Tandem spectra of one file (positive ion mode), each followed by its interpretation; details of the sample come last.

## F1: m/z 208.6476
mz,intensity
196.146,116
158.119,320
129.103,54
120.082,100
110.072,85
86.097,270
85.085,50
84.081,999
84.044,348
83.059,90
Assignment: No formula scored well. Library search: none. It comes off at 1.6 min.

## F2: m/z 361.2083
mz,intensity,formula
175.144,86,C8H19N2O2+
175.108,374,C7H15N2O3+
159.113,482,C7H15N2O2+
159.088,70,C5H11N4O2+
158.117,98,C8H16NO2+
158.082,999,C7H12NO3+
127.039,74,C6H7O3+
86.097,105,C5H12N+
84.045,166,C4H6NO+
72.081,70,C4H10N+
Assignment: Tentative composition C15H29N4O6+. Another ion of the same compound would help confirm this. (p = 0.72). It comes off at 1.6 min.

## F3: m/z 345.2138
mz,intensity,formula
273.147,111,C15H19N3O2+•
176.093,102,C7H14NO4+
175.108,430,C7H15N2O3+
159.113,150,C7H15N2O2+
159.086,77,
158.082,999,C7H12NO3+
143.118,319,C7H15N2O+
84.045,267,C4H6NO+
72.081,75,C4H10N+
70.066,110,C4H8N+
Assignment: Tentative composition C15H29N4O5+. (p = 0.65). It comes off at 1.6 min.

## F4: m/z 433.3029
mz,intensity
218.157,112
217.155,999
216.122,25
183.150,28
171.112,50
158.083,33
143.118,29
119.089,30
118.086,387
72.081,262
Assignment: Possibly a dimer of the ion at 217.155. Low-mass fragments fit 118.086 C5H12NO2+, 72.081 C4H10N+. Ranked ion formulas (unconfirmed): C20H41N4O6+, score 0.13. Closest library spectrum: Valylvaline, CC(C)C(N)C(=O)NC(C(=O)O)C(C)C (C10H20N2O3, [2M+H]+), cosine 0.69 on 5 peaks; too weak to name it. It comes off at 1.6 min.

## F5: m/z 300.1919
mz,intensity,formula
229.154,912,
189.125,98,
158.077,86,
156.079,98,
141.103,89,C7H13N2O+
129.102,256,
120.083,125,
86.097,999,C5H12N+
84.081,128,C5H10N+
70.066,457,C4H8N+
Assignment: Ion C14H26N3O4+, likely [M+H]+ of C14H25N3O4; structure open. (p = 0.75). It comes off at 1.7 min.

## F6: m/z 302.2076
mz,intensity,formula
229.156,616,C11H21N2O3+ loss of C3H7NO
189.123,175,C8H17N2O3+
156.078,122,C6H10N3O2+
141.103,112,C7H13N2O+
130.065,134,C9H8N+
129.101,108,
110.071,164,C5H8N3+
86.097,999,C5H12N+
84.083,93,
70.066,287,
Assignment: Ion C14H28N3O4+, likely [M+H]+ of C14H27N3O4; structure open. This scan alone may not settle the call. (p = 0.88). It comes off at 1.7 min.

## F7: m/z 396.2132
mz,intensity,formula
250.163,28,
249.160,208,C14H21N2O2+
204.137,24,
137.079,108,
136.076,999,C8H10NO+
120.081,36,
119.048,32,
86.097,117,C5H12N+
Assignment: Tentatively Tyr-Leu-Thr, CC(C)CC(NC(=O)C(N)Cc1ccc(O)cc1)C(=O)NC(C(=O)O)C(C)O or a related isomer (C19H29N3O6, [M+H]+). (p = 0.52). It comes off at 1.8 min.

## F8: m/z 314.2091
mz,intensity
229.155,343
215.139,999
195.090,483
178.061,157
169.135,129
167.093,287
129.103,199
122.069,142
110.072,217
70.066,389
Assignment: Low-mass fragments fit 70.066 C4H8N+. No formula scored well. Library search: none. It comes off at 1.8 min.

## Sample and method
Source given for the study: food metagenome
Mass spectrometer: maXis
Preparation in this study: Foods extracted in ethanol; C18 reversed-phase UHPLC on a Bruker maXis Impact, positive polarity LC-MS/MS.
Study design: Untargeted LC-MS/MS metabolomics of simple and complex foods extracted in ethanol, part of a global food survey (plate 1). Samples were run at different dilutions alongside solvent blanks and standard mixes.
Run details: dose: 1x dilution; extract: ethanol; material: food; method: C18 RP-UHPLC, positive mode, maXis Impact
Dataset: FOOD Project - Plate 1
